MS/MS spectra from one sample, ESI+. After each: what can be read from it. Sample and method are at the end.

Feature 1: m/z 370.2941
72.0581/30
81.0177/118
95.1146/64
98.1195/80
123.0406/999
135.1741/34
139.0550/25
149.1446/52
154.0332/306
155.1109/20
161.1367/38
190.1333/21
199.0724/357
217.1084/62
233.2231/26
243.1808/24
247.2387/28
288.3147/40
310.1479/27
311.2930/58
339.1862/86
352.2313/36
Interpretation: Best ion formula, uncertain: C21H40NO4+. Some main peaks are unassigned, so the spectrum may be mixed. It comes off at 10.6 min.

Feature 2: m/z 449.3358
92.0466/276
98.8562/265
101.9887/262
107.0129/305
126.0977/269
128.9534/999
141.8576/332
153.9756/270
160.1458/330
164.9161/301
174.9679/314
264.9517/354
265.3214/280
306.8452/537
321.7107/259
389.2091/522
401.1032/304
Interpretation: Best ion formula, uncertain: C26H45N2O4+. A better scan would help confirm this. Some main peaks are unassigned, so the spectrum may be mixed. It comes off at 11.0 min.

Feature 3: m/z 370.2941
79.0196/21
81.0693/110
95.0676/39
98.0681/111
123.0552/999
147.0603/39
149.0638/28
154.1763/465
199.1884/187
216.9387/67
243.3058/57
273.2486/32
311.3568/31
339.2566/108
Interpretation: Best ion formula, uncertain: C21H40NO4+. A better scan would help confirm this. Some main peaks are unassigned, so the spectrum may be mixed. It comes off at 10.4 min.

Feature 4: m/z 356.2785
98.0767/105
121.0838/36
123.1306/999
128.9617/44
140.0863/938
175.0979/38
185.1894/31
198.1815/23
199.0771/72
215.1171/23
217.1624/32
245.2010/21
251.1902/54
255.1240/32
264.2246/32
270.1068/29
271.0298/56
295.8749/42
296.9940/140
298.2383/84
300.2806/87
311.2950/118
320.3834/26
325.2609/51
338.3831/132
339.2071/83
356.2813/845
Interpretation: Best ion formula, uncertain: C20H38NO4+. A better scan would help confirm this. Some main peaks are unassigned, so the spectrum may be mixed. It comes off at 10.4 min.

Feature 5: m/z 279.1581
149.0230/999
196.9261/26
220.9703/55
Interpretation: C16H23O4+; most likely C16H22O4 as [M+H]+. No structure assigned. Class: Benzene and substituted derivatives. It comes off at 10.5 min.
Annotated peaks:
149.0230 C8H5O3+
Ranked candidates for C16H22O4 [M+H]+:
Dibutyl phthalate, CCCCOC(=O)c1ccccc1C(=O)OCCCC, p=0.30
Diisobutyl phthalate, CC(C)COC(=O)c1ccccc1C(=O)OCC(C)C, p=0.11
MEHP, CCCCC(CC)COC(=O)c1ccccc1C(=O)O, p=0.08
Octyl hydrogen phthalate, CCCCCCCCOC(=O)c1ccccc1C(=O)O, p=0.05
other, p=0.46

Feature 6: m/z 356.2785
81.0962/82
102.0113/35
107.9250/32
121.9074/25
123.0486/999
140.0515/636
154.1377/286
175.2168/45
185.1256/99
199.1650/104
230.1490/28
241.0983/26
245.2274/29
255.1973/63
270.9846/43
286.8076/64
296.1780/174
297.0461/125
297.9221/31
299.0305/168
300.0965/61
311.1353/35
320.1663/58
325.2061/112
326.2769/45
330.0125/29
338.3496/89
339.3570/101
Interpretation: Best ion formula, uncertain: C20H38NO4+. A better scan would help confirm this. Some main peaks are unassigned, so the spectrum may be mixed. It comes off at 9.9 min.

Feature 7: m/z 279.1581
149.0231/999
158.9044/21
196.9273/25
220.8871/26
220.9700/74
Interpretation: C16H23O4+; most likely C16H22O4 as [M+H]+. No structure assigned. Class: Benzene and substituted derivatives. It comes off at 10.9 min.
Annotated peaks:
149.0231 C8H5O3+
Ranked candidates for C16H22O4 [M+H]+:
Dibutyl phthalate, CCCCOC(=O)c1ccccc1C(=O)OCCCC, p=0.30
Diisobutyl phthalate, CC(C)COC(=O)c1ccccc1C(=O)OCC(C)C, p=0.11
MEHP, CCCCC(CC)COC(=O)c1ccccc1C(=O)O, p=0.08
Octyl hydrogen phthalate, CCCCCCCCOC(=O)c1ccccc1C(=O)O, p=0.05
other, p=0.46

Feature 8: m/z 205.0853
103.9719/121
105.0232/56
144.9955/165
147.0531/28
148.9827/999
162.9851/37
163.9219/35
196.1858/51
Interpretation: Best ion formula, uncertain: C12H13O3+. A better scan would help confirm this. Some main peaks are unassigned, so the spectrum may be mixed. It comes off at 10.6 min.

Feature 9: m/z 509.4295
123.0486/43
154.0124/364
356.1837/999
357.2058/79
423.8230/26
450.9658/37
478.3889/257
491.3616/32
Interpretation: Best ion formula, uncertain: C30H57N2O4+. A better scan would help confirm this. It comes off at 10.9 min.

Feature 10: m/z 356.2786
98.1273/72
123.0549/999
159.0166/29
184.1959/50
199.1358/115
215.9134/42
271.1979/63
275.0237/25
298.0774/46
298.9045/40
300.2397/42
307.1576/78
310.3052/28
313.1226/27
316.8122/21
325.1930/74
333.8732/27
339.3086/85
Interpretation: Best ion formula, uncertain: C20H38NO4+. A better scan would help confirm this. Some main peaks are unassigned, so the spectrum may be mixed. It comes off at 9.7 min.

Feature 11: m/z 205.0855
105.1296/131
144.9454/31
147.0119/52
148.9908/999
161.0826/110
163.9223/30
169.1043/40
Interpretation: Best ion formula, uncertain: C12H13O3+. A better scan would help confirm this. Some main peaks are unassigned, so the spectrum may be mixed. It comes off at 10.2 min.

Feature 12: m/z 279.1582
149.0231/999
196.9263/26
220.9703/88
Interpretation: C16H23O4+; most likely C16H22O4 as [M+H]+. No structure assigned. Class: Benzene and substituted derivatives. It comes off at 9.7 min.
Annotated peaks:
149.0231 C8H5O3+
Ranked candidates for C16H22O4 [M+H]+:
Dibutyl phthalate, CCCCOC(=O)c1ccccc1C(=O)OCCCC, p=0.30
Diisobutyl phthalate, CC(C)COC(=O)c1ccccc1C(=O)OCC(C)C, p=0.11
MEHP, CCCCC(CC)COC(=O)c1ccccc1C(=O)O, p=0.08
Octyl hydrogen phthalate, CCCCCCCCOC(=O)c1ccccc1C(=O)O, p=0.05
other, p=0.46

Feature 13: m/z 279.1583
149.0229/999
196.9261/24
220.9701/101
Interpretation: C16H23O4+; most likely C16H22O4 as [M+H]+. No structure assigned. It comes off at 10.1 min.
Annotated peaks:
149.0229 C8H5O3+
Ranked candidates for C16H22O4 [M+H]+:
Dibutyl phthalate, CCCCOC(=O)c1ccccc1C(=O)OCCCC, p=0.30
Diisobutyl phthalate, CC(C)COC(=O)c1ccccc1C(=O)OCC(C)C, p=0.11
MEHP, CCCCC(CC)COC(=O)c1ccccc1C(=O)O, p=0.08
Octyl hydrogen phthalate, CCCCCCCCOC(=O)c1ccccc1C(=O)O, p=0.05
other, p=0.46

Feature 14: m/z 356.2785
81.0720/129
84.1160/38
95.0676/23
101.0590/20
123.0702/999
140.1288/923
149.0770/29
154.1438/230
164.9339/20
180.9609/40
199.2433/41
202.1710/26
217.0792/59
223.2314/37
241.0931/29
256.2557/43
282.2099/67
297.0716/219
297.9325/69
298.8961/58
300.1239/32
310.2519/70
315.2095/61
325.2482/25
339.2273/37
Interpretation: Best ion formula, uncertain: C20H38NO4+. A better scan would help confirm this. Some main peaks are unassigned, so the spectrum may be mixed. It comes off at 10.6 min.

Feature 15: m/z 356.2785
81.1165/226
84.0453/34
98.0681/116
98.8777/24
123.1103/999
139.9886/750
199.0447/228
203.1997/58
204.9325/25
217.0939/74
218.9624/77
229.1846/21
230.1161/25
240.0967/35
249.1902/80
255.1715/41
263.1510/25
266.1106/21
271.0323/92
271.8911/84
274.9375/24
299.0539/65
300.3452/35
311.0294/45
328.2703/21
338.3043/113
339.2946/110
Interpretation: Best ion formula, uncertain: C20H38NO4+. A better scan would help confirm this. Some main peaks are unassigned, so the spectrum may be mixed. It comes off at 10.1 min.

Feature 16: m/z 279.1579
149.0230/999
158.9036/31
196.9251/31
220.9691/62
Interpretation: C16H23O4+; most likely C16H22O4 as [M+H]+. No structure assigned. Class: Benzene and substituted derivatives. It comes off at 10.7 min.
Annotated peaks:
149.0230 C8H5O3+
Ranked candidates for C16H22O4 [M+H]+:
Dibutyl phthalate, CCCCOC(=O)c1ccccc1C(=O)OCCCC, p=0.30
Diisobutyl phthalate, CC(C)COC(=O)c1ccccc1C(=O)OCC(C)C, p=0.11
MEHP, CCCCC(CC)COC(=O)c1ccccc1C(=O)O, p=0.08
Octyl hydrogen phthalate, CCCCCCCCOC(=O)c1ccccc1C(=O)O, p=0.05
other, p=0.46

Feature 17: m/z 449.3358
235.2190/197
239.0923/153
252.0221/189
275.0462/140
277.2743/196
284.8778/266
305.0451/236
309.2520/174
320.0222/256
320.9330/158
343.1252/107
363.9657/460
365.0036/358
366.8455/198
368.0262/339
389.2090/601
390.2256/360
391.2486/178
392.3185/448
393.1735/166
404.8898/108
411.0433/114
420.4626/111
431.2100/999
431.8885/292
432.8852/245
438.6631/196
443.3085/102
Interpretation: Best ion formula, uncertain: C26H45N2O4+. A better scan would help confirm this. Some main peaks are unassigned, so the spectrum may be mixed. It comes off at 11.0 min.

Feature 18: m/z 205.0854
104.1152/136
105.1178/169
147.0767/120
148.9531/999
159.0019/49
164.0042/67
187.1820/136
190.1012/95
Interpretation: Best ion formula, uncertain: C12H13O3+. A better scan would help confirm this. Some main peaks are unassigned, so the spectrum may be mixed. It comes off at 10.4 min.

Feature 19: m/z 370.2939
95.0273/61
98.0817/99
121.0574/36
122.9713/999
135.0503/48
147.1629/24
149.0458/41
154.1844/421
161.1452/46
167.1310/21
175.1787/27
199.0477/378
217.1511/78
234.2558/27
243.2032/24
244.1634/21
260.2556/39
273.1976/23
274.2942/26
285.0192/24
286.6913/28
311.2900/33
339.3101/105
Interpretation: Best ion formula, uncertain: C21H40NO4+. A better scan would help confirm this. Some main peaks are unassigned, so the spectrum may be mixed. It comes off at 11.0 min.

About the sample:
MS platform: LTQ Velos ETD
Run type: blank
Method: LC-MS/MS lipidomics positive mode
Title: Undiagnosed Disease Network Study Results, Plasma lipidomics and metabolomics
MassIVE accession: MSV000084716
